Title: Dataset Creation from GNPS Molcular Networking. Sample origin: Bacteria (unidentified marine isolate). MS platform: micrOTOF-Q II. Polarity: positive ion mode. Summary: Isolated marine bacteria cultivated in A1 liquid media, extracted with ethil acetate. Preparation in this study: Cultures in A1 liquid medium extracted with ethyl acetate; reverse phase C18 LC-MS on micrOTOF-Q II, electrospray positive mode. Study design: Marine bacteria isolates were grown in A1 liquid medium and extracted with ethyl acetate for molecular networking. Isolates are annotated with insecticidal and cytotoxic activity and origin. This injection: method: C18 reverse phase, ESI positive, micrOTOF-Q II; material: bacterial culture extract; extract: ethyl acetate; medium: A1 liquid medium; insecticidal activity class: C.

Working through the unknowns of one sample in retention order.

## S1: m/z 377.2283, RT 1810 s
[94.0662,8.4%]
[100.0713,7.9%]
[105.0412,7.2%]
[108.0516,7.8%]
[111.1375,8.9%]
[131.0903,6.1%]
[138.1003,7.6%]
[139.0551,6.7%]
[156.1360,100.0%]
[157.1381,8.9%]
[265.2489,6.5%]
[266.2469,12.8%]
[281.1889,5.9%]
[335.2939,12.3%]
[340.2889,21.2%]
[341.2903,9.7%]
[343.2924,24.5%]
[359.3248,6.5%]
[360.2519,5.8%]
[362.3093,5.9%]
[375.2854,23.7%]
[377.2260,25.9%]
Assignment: Small ions: 94.0662 C6H8N+.

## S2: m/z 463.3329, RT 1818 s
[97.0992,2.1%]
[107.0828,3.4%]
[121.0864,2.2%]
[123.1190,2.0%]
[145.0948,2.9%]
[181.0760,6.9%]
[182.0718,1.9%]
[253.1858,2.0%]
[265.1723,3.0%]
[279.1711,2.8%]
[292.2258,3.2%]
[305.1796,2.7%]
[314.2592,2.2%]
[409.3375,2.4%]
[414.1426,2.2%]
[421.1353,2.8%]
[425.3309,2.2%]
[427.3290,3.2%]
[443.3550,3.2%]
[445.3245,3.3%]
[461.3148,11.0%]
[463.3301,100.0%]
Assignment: Ranked ion formulas (unconfirmed): C30H43N2O2+, score 0.73. If right, neutral C30H42N2O2, [M+H]+. If C30H43N2O2+: peaks explained: 445.3245 C30H41N2O+, 292.2258 C18H30NO2+, 279.1711 C20H23O+, 181.0760 C12H9N2+, 145.0948 C6H13N2O2+, 107.0828 C3H11N2O2+, 97.0992 C7H13+.

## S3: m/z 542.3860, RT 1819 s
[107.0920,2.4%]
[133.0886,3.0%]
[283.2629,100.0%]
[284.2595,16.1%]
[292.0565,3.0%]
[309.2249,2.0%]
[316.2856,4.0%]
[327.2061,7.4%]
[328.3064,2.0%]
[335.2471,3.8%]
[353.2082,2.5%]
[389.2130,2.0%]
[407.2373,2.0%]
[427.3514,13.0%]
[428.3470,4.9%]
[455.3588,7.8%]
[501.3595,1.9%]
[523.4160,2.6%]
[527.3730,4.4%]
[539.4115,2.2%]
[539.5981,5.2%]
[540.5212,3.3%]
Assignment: Ranked ion formulas (unconfirmed): C33H52NO5+, score 0.37.

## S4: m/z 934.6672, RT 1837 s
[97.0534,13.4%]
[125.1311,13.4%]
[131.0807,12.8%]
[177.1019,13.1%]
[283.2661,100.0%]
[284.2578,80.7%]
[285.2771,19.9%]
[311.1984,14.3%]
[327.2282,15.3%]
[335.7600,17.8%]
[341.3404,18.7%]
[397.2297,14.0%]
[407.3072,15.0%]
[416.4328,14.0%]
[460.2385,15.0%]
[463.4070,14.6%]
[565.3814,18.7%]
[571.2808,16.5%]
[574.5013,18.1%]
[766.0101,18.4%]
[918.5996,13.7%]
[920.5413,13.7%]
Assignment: Small ions: 125.1311 C9H17+.

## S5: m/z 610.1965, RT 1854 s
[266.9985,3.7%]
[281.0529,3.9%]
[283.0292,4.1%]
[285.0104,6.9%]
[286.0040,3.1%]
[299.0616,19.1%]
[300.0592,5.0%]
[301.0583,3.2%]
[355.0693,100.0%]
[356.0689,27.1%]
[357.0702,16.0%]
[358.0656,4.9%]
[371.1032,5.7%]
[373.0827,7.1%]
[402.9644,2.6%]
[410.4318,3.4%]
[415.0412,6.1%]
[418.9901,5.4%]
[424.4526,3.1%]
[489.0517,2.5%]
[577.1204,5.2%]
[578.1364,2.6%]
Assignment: Reads as siloxane background ion.

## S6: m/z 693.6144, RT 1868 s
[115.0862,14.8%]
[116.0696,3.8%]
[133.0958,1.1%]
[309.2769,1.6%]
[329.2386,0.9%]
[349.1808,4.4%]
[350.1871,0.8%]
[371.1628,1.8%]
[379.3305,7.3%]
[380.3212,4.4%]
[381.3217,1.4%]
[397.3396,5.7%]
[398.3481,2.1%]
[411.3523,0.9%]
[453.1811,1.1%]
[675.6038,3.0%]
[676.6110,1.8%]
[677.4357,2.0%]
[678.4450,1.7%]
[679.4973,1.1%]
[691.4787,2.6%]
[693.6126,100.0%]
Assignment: Best ion formula, uncertain: C42H81N2O5+.
Fragment ions: 693.6126 C42H81N2O5+ precursor | 675.6038 C42H79N2O4+ (H2O lost) | 411.3523 C24H47N2O3+ | 397.3396 C23H45N2O3+ | 329.2386 C17H33N2O4+ | 309.2769 C20H37O2+ | 133.0958 C5H13N2O2+ | 116.0696 C5H10NO2+ | 115.0862 C5H11N2O+
Structure candidates for C42H80N2O5 [M+H]+, most likely first: CCCCCCCCCC=CCCCCCCCC(=O)OC(CCCCCCCCC)CCCCCCCC(=O)NC(CCCN)C(=O)O: 18% | CCCCCCCCCCCCCCCC(CC(=O)NC(CCCN)C(=O)O)OC(=O)CCCCCCCCCC1CC1CCCCCC: 15% | something else: 67%

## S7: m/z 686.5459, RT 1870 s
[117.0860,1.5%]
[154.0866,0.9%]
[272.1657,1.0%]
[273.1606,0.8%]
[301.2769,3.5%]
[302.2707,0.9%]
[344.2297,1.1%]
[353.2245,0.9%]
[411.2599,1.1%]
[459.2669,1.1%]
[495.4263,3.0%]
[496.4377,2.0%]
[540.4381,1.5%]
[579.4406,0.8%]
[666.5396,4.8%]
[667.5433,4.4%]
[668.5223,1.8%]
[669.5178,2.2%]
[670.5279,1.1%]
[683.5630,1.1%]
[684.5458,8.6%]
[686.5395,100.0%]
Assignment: Neutral losses: NH3 to 669.5178, HF to 666.5396.

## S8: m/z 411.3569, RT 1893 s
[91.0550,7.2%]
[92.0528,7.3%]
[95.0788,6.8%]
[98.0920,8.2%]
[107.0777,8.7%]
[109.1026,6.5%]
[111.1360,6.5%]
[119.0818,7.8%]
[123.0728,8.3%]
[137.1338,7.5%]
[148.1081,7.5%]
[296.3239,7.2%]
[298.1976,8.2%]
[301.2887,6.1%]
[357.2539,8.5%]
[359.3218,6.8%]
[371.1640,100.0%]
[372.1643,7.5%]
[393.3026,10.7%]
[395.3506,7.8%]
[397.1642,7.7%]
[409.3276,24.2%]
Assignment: Small ions: 109.1026 C8H13+.
